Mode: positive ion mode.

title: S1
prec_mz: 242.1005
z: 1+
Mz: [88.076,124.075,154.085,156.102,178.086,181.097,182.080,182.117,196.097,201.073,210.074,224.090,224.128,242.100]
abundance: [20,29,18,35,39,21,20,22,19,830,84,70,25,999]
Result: Precursor loses CH4O to 210.074. Formula candidates: C9H17NNaO5+, score 0.16. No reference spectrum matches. tR 0.9 min.

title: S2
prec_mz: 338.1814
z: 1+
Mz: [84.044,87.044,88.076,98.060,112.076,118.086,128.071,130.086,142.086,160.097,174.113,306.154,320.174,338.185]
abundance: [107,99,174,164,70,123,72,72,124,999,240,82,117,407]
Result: Likely formula C14H27NO8 ([M+H]+, ion C14H28NO8+). tR 1.0 min.
Peak formulas, by exact mass: m/z 84.044 C4H6NO+ | m/z 87.044 C4H7O2+ | m/z 88.076 C4H10NO+ | m/z 98.060 C5H8NO+ | m/z 112.076 C6H10NO+ | m/z 118.086 C5H12NO2+ | m/z 128.071 C6H10NO2+ | m/z 130.086 C6H12NO2+ | m/z 142.086 C7H12NO2+ (loss of C7H16O6) | m/z 160.097 C7H14NO3+ (loss of C7H14O5) | m/z 174.113 C8H16NO3+ (loss of C6H12O5) | m/z 306.154 C13H24NO7+ (loss of CH4O)

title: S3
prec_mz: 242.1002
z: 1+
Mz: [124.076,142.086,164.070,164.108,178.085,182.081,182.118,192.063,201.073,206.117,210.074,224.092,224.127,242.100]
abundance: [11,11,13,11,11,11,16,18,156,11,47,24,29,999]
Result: Tentative composition C9H17NNaO5+. tR 1.0 min.
Peak formulas, by exact mass: m/z 124.076 C7H10NO+ (loss of C2H7NaO4) | m/z 142.086 C7H12NO2+ (loss of C2H5NaO3) | m/z 164.070 C9H10NO2+ (loss of H7NaO3) | m/z 178.085 C8H13NNaO2+ (loss of CH2O2 + H2O) | m/z 182.081 C9H12NO3+ (loss of H5NaO2) | m/z 201.073 C7H14NaO5+ (loss of C2H3N) | m/z 210.074 C8H13NNaO4+ (loss of CH4O) | m/z 242.100 C9H17NNaO5+ (precursor)

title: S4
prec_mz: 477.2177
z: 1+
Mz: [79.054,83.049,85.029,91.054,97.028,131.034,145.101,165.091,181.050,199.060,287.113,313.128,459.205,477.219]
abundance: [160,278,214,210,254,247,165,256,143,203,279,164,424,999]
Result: Small ions: 145.101 C11H13+, 91.054 C7H7+, 85.029 C4H5O2+, 83.049 C5H7O+, 79.054 C6H7+. Often a marker: 91.054 (benzyl or tropylium); isomers are possible. No formula scored well. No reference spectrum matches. tR 1.0 min.

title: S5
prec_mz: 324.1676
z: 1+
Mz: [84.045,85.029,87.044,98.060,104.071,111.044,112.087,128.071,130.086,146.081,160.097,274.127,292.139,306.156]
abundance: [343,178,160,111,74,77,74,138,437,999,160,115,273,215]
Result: Small ions: 160.097 C7H14NO3+, 146.081 C6H12NO3+, 130.086 C6H12NO2+, 128.071 C6H10NO2+, 112.087 C5H10N3+, 111.044 C6H7O2+, 104.071 C4H10NO2+, 98.060 C5H8NO+, 87.044 C4H7O2+, 85.029 C4H5O2+, 84.045 C4H6NO+. Often a marker: 84.045 (glutamate or glutamine fragment); isomers are possible. Formula candidates: C14H22N5O4+, score 0.46. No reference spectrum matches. tR 1.1 min.

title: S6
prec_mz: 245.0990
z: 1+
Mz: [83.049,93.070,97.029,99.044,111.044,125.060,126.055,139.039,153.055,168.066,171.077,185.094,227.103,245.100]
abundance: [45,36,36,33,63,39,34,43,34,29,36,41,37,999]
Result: Tentative composition C9H18NaO6+. tR 1.1 min.

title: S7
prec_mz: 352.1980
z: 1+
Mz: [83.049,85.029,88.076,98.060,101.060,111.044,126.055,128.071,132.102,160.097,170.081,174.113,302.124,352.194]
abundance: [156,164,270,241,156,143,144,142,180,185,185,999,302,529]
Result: Small ions: 174.113 C8H16NO3+, 160.097 C7H14NO3+, 132.102 C6H14NO2+, 128.071 C6H10NO2+, 126.055 C6H8NO2+, 111.044 C6H7O2+, 101.060 C5H9O2+, 98.060 C5H8NO+, 88.076 C4H10NO+, 85.029 C4H5O2+, 83.049 C5H7O+. No formula scored well. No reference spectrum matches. tR 1.1 min.

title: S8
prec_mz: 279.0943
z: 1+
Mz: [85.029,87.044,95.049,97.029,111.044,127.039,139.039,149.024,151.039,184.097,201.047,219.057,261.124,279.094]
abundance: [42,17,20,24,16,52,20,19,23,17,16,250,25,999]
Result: Tentative composition C18H16OP+. tR 1.1 min.

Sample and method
Source given for the study: environmental samples
MS platform: Q Exactive
Run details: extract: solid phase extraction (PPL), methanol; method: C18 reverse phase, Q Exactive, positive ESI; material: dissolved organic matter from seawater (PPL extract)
Dataset: Lab ETNP 2017 and 2018
